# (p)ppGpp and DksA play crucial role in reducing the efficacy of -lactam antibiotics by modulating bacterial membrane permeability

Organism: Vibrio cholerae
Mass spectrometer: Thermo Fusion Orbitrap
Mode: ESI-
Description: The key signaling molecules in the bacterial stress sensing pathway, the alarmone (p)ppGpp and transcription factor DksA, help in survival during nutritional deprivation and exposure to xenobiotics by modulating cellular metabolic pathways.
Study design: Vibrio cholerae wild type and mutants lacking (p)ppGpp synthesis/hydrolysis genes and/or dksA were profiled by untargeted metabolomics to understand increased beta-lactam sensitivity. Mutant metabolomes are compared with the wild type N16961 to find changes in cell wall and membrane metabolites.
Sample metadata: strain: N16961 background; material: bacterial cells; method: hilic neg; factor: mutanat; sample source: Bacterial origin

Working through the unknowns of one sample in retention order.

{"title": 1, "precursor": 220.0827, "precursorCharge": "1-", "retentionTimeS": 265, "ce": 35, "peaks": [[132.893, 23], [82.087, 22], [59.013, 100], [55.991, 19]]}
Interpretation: Ion C8H14NO6-, likely [M-H]- of C8H15NO6; structure open. (p = 0.77).
Possible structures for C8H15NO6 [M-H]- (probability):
N-Acetyl-D-Mannosamine, CC(=O)NC(C=O)C(O)C(O)C(O)CO: 0.26
none of these: 0.74
Peak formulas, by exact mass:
59.013 C2H3O2-

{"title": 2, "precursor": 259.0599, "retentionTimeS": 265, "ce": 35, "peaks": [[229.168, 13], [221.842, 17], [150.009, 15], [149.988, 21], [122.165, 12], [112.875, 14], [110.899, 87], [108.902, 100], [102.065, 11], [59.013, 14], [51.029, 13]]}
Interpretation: Reads as inorganic or metal-containing ion. (p = 0.80) The spectrum may be mixed.

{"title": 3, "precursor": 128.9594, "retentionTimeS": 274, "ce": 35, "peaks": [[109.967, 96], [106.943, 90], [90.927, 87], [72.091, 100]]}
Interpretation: Reads as inorganic or metal-containing ion. (p = 0.65) The spectrum may be mixed.

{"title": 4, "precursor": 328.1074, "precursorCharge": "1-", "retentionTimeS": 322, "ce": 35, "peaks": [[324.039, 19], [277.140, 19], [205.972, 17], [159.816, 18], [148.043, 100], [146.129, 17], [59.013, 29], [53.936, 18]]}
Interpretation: Losses from the precursor: C6H12O6 to 148.043. No confident formula. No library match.

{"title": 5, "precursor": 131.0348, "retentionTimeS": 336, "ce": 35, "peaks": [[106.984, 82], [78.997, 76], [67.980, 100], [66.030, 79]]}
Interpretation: Best ion formula, uncertain: C5H7O4-. This ion alone may not settle the call. Some main peaks are unassigned, so the spectrum may be mixed.

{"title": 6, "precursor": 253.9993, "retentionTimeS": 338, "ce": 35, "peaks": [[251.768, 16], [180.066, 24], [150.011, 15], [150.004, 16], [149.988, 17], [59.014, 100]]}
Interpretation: Formula candidates: C8H10Cl2NO4- (score 0.22, explains 58%). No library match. The spectrum may be mixed.

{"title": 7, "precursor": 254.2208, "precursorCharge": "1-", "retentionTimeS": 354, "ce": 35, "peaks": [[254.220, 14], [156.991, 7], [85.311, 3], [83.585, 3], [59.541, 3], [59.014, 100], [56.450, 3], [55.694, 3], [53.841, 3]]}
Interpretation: Best ion formula, uncertain: C16H29O2-. The selected precursor is its M+1 isotope peak. (p = 0.74)

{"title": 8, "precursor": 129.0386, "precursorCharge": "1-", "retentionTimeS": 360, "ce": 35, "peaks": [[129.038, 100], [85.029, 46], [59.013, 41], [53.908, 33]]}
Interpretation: Best ion formula, uncertain: C5H6NO3-. The selected precursor is its M+1 isotope peak. (p = 0.67)
